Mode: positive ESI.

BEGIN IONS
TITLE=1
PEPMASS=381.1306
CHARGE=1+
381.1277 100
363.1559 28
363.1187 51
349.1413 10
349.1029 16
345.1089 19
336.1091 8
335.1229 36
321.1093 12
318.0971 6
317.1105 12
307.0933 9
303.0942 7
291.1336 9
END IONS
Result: Likely metal adduct ion. Confidence 0.64. RT 2.0 min.

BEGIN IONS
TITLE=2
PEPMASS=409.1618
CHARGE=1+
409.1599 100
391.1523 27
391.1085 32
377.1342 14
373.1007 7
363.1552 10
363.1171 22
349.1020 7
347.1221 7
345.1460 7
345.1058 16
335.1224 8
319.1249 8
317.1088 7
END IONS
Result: Mass differences fit CH4O to 377.1342, CH2O2 to 363.1552, CH2O2 + H2O to 345.1460. RT 2.1 min.

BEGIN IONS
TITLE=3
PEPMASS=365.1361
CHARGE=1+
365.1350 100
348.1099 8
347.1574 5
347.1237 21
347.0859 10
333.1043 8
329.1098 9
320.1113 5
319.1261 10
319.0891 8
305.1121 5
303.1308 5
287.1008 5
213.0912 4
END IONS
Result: Likely metal adduct ion. Confidence 0.54. RT 1.3 min.

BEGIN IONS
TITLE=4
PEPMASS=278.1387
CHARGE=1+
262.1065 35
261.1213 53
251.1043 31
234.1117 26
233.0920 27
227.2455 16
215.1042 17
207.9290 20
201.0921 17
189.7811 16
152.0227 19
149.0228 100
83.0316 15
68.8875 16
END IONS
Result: Best ion formula, uncertain: C15H20NO4+. A better scan would help confirm this. Some main peaks are unassigned, so the spectrum may be mixed. RT 1.3 min.

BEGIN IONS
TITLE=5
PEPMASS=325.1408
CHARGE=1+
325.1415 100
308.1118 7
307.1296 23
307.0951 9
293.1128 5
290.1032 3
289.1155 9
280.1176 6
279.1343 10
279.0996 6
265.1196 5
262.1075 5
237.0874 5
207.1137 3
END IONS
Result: Mass differences fit H2O to 307.1296, CH2O2 to 279.1343, C2H6O to 279.0996, C2H4O2 to 265.1196. RT 1.8 min.

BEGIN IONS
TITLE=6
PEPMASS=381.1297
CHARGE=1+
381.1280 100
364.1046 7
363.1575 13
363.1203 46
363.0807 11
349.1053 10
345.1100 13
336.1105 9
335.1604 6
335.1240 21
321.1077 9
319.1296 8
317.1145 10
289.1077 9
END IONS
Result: Likely metal adduct ion. Confidence 0.64. RT 1.0 min.

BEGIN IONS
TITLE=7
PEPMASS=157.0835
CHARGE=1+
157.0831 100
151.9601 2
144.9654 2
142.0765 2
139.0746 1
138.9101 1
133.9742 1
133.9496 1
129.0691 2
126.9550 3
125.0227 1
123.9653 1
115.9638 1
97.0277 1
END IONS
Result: By mass alone: 97.0277 C5H5O2+. RT 2.0 min.

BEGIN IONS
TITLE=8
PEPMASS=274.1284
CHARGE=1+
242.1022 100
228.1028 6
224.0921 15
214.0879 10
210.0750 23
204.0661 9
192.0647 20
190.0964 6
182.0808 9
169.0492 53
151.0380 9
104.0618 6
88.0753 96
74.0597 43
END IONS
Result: Best ion formula, uncertain: C12H20NO6+. Confidence 0.56. RT 1.8 min.
Peaks:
- 74.0597 C3H8NO+
- 88.0753 C4H10NO+
- 169.0492 C8H9O4+
- 182.0808 C9H12NO3+ loss of C3H8O3
- 192.0647 C10H10NO3+ loss of C2H10O3
- 210.0750 C10H12NO4+ loss of C2H8O2
- 242.1022 C11H16NO5+ loss of CH4O

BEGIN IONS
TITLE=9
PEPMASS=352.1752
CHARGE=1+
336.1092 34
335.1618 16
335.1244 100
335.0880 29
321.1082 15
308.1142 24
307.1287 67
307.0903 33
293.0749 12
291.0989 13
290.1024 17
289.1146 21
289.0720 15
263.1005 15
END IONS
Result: Likely metal adduct ion. A better scan would help confirm this. Confidence 0.81. RT 1.4 min.

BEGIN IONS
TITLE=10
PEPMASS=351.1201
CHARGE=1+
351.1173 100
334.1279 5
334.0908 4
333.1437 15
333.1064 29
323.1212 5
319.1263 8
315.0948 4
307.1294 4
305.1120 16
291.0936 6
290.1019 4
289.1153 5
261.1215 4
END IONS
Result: Mass differences fit CO2 to 307.1294. RT 1.8 min.

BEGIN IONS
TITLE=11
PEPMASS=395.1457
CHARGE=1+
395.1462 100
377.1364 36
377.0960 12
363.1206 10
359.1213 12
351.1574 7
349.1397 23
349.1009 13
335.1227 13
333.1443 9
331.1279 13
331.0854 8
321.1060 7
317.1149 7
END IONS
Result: Mass differences fit CH2O2 to 349.1397, CH2O2 + H2O to 331.1279. RT 1.9 min.

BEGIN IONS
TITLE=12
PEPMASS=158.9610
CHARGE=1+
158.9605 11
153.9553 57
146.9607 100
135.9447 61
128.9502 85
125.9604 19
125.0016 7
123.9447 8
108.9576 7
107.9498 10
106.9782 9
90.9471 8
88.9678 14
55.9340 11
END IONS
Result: Likely inorganic or metal-containing ion. Confidence 0.80. RT 1.6 min.

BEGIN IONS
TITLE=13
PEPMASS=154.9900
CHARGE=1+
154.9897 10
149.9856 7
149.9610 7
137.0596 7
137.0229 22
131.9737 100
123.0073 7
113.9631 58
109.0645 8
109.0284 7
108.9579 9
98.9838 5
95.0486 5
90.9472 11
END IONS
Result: Likely inorganic or metal-containing ion. Confidence 0.80. RT 1.4 min.

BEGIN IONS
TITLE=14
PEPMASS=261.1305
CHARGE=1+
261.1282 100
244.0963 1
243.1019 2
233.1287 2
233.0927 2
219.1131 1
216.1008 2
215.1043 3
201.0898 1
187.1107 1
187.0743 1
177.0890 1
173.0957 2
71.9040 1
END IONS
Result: Composition C10H22NaO6+; not identified further. Another ion of the same compound would help confirm this. RT 2.3 min.

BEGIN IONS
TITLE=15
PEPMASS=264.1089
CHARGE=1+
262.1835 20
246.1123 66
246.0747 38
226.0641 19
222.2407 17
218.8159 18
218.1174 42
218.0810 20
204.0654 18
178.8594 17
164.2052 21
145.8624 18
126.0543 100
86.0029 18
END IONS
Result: By mass alone: 126.0543 C6H8NO2+. RT 1.4 min.

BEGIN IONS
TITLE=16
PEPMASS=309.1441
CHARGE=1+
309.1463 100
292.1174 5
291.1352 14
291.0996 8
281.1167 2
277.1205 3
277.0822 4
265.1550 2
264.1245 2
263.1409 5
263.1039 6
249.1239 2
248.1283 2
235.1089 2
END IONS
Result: Mass differences fit NH3 to 292.1174, CO2 to 265.1550. RT 2.1 min.

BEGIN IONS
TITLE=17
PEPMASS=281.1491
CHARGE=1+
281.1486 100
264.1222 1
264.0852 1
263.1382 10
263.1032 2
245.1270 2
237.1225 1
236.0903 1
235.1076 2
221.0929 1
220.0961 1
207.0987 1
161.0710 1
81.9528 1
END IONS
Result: Best ion formula, uncertain: C14H21N2O4+. Another ion of the same compound would help confirm this. Confidence 0.58. RT 1.8 min.
Peaks:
- 161.0710 C9H9N2O+
- 220.0961 C12H14NO3+ loss of C2H7NO
- 235.1076 C12H15N2O3+ loss of C2H6O
- 236.0903 C12H14NO4+ loss of C2H7N
- 237.1225 C12H17N2O3+ loss of C2H4O
- 245.1270 C14H17N2O2+ loss of 2 H2O
- 263.1382 C14H19N2O3+ loss of H2O
- 264.1222 C14H18NO4+ loss of NH3
- 281.1486 C14H21N2O4+ precursor

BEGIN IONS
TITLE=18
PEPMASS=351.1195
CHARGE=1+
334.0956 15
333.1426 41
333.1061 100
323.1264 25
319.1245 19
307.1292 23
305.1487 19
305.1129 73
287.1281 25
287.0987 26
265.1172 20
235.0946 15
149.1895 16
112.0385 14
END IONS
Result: Mass differences fit CO2 to 307.1292, CH2O2 to 305.1129. By mass alone: 112.0385 C5H6NO2+. RT 1.2 min.

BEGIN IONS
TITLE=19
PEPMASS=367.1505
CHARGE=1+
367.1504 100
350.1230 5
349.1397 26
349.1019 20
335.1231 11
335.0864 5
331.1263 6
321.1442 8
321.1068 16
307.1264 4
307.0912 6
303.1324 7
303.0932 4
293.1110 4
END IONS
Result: Mass differences fit NH3 to 350.1230, H2O to 349.1397, CH4O to 335.1231, CH2O2 to 321.1442. RT 2.2 min.

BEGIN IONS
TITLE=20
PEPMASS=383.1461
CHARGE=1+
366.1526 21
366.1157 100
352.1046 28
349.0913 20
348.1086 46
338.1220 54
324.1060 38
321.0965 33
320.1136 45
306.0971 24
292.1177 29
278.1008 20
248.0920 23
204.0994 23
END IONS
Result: Mass differences fit H2O + NH3 to 348.1086. RT 2.0 min.

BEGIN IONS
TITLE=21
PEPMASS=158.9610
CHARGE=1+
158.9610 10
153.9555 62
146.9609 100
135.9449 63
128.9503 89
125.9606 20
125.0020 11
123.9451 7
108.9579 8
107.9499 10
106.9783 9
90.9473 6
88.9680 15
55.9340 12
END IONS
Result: Likely inorganic or metal-containing ion. Confidence 0.80. RT 1.1 min.

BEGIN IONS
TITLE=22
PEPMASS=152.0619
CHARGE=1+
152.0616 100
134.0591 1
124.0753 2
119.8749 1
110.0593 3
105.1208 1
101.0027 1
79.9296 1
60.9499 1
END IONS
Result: Unknown. RT 1.3 min.

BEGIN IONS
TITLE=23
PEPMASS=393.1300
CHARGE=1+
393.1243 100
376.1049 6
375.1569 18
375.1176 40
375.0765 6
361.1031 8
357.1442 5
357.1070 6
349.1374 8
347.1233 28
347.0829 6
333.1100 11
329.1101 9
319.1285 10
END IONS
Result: Mass differences fit H2O to 375.1176, CH4O to 361.1031, CH2O2 to 347.1233, C2H2O3 to 319.1285. RT 2.1 min.

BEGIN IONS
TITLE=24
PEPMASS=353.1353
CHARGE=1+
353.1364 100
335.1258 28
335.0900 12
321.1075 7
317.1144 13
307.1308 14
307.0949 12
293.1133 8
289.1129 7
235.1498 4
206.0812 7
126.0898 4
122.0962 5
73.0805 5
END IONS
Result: Best ion formula, uncertain: C19H22NaO5+. RT 1.3 min.

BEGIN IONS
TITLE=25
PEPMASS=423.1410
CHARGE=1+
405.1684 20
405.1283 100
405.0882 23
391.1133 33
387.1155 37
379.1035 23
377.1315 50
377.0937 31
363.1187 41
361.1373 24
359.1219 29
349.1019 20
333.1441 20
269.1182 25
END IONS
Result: Mass differences fit H2O to 405.1283, CH4O to 391.1133, C2H4O2 to 363.1187. RT 2.0 min.

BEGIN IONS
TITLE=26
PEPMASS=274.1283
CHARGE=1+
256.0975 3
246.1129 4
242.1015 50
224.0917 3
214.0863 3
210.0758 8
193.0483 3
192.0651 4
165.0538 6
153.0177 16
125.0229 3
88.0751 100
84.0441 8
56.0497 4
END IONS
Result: Best ion formula, uncertain: C12H20NO6+. Confidence 0.56. RT 2.3 min.
Peaks:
- 84.0441 C4H6NO+
- 88.0751 C4H10NO+
- 165.0538 C9H9O3+
- 210.0758 C10H12NO4+ loss of C2H8O2
- 242.1015 C11H16NO5+ loss of CH4O

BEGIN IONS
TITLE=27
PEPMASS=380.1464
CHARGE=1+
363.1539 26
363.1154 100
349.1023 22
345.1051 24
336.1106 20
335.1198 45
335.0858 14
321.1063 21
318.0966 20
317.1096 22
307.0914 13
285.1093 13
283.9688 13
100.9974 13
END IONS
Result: Mass differences fit CH5N to 349.1023. RT 1.2 min.

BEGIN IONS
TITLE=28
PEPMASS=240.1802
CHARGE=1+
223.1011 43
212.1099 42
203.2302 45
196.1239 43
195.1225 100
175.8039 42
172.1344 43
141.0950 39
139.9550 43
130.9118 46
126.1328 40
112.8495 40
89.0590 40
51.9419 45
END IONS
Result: Composition C10H26NO5+; not identified further. A better scan would help confirm this. RT 1.4 min.

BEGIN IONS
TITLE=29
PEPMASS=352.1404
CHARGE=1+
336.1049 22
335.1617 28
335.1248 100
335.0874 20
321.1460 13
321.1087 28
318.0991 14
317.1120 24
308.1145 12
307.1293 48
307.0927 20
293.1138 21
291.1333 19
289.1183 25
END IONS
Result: Likely metal adduct ion. Confidence 0.62. RT 2.1 min.

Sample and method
Source given for the study: environmental samples
Instrument: Q Exactive
Setting: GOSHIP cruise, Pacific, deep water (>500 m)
Material: deep seawater dissolved organic matter
Title: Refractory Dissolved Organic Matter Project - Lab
